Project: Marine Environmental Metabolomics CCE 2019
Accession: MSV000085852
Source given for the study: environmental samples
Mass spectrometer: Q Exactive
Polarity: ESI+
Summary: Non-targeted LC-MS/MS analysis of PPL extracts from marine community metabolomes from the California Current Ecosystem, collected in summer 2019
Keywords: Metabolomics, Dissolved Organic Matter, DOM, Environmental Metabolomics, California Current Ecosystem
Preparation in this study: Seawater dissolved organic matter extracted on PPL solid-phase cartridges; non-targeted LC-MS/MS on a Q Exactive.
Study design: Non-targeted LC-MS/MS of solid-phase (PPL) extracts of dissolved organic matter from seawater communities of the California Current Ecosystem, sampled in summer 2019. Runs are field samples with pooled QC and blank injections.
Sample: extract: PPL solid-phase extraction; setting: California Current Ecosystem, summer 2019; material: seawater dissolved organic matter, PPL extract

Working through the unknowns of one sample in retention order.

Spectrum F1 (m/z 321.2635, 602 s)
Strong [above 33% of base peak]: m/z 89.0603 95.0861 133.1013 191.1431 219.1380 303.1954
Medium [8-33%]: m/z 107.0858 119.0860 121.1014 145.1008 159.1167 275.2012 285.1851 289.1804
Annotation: Likely formula C17H36O5 ([M+H]+, ion C17H37O5+). This scan alone may not settle the call.
Annotated peaks: 95.0861 = C7H11+ | 107.0858 = C8H11+ | 119.0860 = C9H11+ | 121.1014 = C9H13+ | 133.1013 = C10H13+ (loss of C7H24O5) | 159.1167 = C12H15+ (loss of C5H22O5)
Possible structures for C17H36O5 [M+H]+ (probability): 2-[2-[2-(2-nonoxyethoxy)ethoxy]ethoxy]ethanol, CCCCCCCCCOCCOCCOCCOCCO 0.24 | other 0.76

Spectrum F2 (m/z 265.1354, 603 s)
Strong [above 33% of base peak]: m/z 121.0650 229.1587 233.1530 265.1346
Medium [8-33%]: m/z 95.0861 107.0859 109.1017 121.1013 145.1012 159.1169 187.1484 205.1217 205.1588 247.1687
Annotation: Mass differences fit HCl to 229.1587. Small ions: 159.1169 C12H15+, 121.1013 C9H13+, 121.0650 C8H9O+, 109.1017 C8H13+, 107.0859 C8H11+, 95.0861 C7H11+.

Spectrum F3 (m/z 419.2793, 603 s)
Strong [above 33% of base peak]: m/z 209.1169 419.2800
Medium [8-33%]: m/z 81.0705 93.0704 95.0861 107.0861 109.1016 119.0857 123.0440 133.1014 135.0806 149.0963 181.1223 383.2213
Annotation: Ion formula C25H39O5+; adduct and structure open.
Annotated peaks: 81.0705 = C6H9+ | 93.0704 = C7H9+ | 95.0861 = C7H11+ | 107.0861 = C8H11+ | 109.1016 = C8H13+ | 119.0857 = C9H11+ | 123.0440 = C7H7O2+ | 133.1014 = C10H13+ | 135.0806 = C9H11O+ | 149.0963 = C10H13O+ | 181.1223 = C11H17O2+ | 419.2800 = C25H39O5+ (precursor)
